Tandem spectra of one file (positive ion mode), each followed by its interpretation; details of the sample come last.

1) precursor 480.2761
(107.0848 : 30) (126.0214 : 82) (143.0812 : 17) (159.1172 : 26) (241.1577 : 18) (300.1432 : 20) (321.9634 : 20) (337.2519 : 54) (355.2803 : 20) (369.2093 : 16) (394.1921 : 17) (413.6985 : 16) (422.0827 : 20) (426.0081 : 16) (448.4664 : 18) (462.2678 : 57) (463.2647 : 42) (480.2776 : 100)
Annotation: Ion formula C26H42NO5S+; adduct and structure open. This scan alone may not settle the call. (p = 0.97). Retention time: 309 s.

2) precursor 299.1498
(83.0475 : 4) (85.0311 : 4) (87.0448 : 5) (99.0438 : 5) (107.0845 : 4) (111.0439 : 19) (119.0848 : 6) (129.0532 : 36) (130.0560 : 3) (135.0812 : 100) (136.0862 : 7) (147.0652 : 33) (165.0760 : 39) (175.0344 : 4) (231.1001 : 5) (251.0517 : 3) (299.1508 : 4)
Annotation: Ion C15H23O6+, likely [M+H]+ of C15H22O6; structure open. (p = 0.88). Retention time: 256 s.

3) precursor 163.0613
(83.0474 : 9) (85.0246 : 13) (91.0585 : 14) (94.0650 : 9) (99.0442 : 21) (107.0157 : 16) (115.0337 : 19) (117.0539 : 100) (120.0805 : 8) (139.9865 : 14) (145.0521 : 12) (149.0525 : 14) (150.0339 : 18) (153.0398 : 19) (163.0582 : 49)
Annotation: Assigned ions: 117.0539 C5H9O3+, 99.0442 C5H7O2+. Best ion formula, uncertain: C6H11O5+. Retention time: 292 s.

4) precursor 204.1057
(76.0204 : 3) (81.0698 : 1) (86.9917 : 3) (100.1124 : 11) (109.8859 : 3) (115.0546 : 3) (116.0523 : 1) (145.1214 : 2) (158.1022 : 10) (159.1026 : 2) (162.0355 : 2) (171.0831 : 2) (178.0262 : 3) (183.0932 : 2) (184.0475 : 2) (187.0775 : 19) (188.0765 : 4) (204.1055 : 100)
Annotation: Best ion formula, uncertain: C9H18NO2S+. This scan alone may not settle the call. (p = 0.69). Retention time: 245 s.

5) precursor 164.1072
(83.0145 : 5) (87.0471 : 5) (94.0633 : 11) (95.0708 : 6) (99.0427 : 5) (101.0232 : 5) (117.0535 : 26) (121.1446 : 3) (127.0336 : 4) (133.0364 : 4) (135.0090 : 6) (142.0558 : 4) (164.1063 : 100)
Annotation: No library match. No formula scored well. Retention time: 293 s.

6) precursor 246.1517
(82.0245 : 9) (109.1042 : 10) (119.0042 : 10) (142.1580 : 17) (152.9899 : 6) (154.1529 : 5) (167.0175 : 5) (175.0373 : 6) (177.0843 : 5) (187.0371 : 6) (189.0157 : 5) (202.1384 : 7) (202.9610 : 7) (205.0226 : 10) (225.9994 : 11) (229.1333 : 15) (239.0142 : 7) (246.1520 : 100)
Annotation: Ion formula C12H24NO2S+; adduct and structure open. This scan alone may not settle the call. Retention time: 350 s.

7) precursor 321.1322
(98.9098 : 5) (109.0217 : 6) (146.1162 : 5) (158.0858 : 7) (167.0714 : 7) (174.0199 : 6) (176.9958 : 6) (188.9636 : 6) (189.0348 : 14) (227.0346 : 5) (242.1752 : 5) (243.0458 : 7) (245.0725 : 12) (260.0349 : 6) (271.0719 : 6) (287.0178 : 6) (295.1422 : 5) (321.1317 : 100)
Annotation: Ion formula C15H22NaO6+; adduct and structure open. Another ion of the same compound would help confirm this. Retention time: 255 s.

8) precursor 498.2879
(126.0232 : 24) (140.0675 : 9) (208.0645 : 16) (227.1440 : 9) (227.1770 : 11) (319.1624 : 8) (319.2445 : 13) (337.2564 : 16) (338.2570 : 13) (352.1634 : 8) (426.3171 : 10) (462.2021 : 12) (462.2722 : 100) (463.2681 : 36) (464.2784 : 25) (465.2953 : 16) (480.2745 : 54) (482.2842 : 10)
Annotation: Ion formula C26H44NO6S+; adduct and structure open. Possibly formed in the source. Retention time: 337 s.

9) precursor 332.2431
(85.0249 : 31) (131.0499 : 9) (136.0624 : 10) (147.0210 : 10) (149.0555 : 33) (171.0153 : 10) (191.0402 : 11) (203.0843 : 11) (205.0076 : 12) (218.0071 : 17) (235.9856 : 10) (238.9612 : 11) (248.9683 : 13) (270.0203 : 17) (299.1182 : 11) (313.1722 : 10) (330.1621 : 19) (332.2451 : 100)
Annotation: Best ion formula, uncertain: C17H34NO5+. This scan alone may not settle the call. Much of the strong signal is not assigned to this ion. Retention time: 313 s.

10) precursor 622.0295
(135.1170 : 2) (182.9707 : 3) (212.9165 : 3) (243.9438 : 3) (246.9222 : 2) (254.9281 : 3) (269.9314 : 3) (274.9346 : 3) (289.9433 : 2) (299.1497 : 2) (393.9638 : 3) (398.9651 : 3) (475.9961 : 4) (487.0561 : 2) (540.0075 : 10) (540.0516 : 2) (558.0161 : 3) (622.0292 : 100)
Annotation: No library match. No formula scored well. Mass differences fit CH2O2 + H2O to 558.0161. Low-mass fragments fit 135.1170 C10H15+. Retention time: 330 s.

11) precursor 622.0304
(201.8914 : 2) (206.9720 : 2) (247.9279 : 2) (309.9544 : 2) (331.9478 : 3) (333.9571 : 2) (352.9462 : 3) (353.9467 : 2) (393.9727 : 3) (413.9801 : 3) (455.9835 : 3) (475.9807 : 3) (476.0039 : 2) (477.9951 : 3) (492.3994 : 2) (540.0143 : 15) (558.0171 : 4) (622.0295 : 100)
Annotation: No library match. No formula scored well. Mass differences fit CH2O2 + H2O to 558.0171. Retention time: 363 s.

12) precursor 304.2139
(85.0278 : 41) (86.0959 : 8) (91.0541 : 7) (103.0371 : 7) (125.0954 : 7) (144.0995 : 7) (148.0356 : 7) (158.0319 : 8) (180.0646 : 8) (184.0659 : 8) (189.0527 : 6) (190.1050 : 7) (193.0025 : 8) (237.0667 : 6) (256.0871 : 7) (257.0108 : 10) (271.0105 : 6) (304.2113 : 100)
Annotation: Best ion formula, uncertain: C15H30NO5+. This scan alone may not settle the call. Retention time: 246 s.

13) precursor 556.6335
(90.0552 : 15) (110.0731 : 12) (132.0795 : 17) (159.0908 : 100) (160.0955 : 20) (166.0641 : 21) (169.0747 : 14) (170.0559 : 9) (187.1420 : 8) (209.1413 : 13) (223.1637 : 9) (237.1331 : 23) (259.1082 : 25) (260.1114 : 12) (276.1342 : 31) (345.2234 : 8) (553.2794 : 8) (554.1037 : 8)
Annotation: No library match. No formula scored well. Low-mass fragments fit 90.0552 C3H8NO2+. Retention time: 281 s.

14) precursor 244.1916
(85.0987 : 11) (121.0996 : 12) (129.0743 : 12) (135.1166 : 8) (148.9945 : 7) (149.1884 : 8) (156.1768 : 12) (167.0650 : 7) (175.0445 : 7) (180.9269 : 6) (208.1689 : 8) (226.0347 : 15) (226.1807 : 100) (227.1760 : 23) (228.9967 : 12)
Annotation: Best ion formula, uncertain: C13H26NO3+. (p = 0.65). Retention time: 344 s.

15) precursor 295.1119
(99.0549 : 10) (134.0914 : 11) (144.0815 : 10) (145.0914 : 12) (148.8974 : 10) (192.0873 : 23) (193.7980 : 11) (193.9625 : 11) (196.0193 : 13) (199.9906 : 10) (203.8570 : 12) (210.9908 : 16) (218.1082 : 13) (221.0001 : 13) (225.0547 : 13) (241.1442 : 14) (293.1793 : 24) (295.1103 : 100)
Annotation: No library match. No formula scored well. Low-mass fragments fit 144.0815 C10H10N+. Retention time: 316 s.

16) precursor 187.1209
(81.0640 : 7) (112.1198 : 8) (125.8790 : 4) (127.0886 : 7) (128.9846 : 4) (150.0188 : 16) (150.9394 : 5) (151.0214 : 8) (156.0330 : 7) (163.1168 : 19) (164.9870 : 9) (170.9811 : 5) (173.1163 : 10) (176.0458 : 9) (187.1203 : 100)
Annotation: Best ion formula, uncertain: C10H16N2Na+. Another ion of the same compound would help confirm this. Retention time: 352 s.

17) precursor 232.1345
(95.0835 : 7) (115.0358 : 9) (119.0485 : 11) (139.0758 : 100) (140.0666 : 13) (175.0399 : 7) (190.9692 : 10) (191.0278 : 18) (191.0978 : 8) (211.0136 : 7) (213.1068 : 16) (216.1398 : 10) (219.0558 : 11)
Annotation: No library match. Ranked ion formulas (unconfirmed): C14H18NO2+, score 0.58. The first would be C14H17NO2 as [M+H]+. Retention time: 333 s.

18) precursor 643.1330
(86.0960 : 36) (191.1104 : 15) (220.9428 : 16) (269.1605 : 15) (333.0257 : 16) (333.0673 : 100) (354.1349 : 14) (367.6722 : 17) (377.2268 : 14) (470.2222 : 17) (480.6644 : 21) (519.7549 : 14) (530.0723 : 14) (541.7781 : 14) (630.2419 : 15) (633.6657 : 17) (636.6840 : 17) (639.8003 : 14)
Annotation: Best ion formula, uncertain: C24H28N8NaO8S2+. Another ion of the same compound would help confirm this. Retention time: 290 s.

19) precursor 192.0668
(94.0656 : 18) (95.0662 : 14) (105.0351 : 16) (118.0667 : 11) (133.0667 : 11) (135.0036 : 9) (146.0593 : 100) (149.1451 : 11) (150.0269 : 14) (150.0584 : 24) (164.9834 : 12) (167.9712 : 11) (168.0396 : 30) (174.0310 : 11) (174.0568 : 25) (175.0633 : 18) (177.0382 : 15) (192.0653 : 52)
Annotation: Best ion formula, uncertain: C10H10NO3+. Retention time: 263 s.

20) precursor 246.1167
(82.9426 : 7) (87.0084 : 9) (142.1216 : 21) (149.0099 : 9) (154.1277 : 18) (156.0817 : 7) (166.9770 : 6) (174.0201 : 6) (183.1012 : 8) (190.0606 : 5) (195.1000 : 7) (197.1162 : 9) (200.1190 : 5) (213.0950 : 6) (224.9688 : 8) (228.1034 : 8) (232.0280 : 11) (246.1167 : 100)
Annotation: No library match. No formula scored well. Low-mass fragments fit 87.0084 C3H3O3+. Retention time: 305 s.

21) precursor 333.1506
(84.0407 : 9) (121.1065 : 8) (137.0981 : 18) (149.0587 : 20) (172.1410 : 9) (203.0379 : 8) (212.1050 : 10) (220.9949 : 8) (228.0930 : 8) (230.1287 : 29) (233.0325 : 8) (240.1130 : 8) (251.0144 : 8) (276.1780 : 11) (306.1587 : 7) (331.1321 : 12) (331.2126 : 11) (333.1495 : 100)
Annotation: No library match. No formula scored well. Retention time: 254 s.

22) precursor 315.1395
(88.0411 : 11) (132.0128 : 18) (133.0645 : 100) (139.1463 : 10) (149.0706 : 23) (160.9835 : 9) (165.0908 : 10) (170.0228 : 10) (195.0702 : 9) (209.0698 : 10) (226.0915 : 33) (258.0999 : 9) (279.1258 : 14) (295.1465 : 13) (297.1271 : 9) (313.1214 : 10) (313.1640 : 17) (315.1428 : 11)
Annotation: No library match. No formula scored well. Retention time: 267 s.

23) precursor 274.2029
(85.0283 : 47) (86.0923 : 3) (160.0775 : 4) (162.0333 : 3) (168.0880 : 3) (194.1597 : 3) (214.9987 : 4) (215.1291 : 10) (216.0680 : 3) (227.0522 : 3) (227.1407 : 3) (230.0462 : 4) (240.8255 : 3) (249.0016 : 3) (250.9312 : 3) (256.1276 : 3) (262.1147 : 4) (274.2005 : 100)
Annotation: Best ion formula, uncertain: C14H28NO4+. This scan alone may not settle the call. (p = 0.83). Retention time: 266 s.

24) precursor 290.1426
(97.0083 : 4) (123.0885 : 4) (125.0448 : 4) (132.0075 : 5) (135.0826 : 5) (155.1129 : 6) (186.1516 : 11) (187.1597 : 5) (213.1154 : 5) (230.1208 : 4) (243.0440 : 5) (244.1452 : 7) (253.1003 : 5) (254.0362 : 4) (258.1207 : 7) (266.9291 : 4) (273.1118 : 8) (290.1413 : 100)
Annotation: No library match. No formula scored well. Mass differences fit C2H4O2 to 230.1208. Retention time: 279 s.

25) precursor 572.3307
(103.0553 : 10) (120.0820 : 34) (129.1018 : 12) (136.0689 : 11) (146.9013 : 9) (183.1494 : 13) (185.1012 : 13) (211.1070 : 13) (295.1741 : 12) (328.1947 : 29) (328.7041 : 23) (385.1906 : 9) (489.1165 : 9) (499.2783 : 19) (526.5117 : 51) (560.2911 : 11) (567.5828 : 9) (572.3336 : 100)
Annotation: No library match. No formula scored well. Low-mass fragments fit 103.0553 C8H7+. Retention time: 279 s.

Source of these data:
Sample origin: Mus musculus
MS platform: Bruker impact HD (Q-TOF)
Preparation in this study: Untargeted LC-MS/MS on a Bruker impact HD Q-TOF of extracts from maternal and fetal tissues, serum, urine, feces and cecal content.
Material: fetal liver
Time: embryonic day 17.5
Title: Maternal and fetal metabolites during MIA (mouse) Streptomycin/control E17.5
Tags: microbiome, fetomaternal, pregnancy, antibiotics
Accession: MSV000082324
